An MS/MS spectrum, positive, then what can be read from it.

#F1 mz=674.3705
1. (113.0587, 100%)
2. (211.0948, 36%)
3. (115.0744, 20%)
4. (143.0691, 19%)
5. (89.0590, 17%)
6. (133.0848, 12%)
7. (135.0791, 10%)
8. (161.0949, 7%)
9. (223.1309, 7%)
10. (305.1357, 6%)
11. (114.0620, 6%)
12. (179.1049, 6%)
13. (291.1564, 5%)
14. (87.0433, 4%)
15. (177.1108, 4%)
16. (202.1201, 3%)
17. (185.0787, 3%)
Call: Fragments with one fitting formula: 143.0691 C7H11O3+, 135.0791 C9H11O+, 133.0848 C6H13O3+, 115.0744 C6H11O2+, 113.0587 C6H9O2+, 89.0590 C4H9O2+. Candidate ion formulas, none certain: C33H56NO13+ 0.15. Eluted at 325 s.

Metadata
Organism: Homo sapiens
Mass spectrometer: Q Exactive
Extract: methanol-water (1:1)
Material: tooth powder
Method: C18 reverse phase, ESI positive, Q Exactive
Clinical group: no disease reported
Data set: phase2 1000 teeth
Keywords: Teeth, Stains
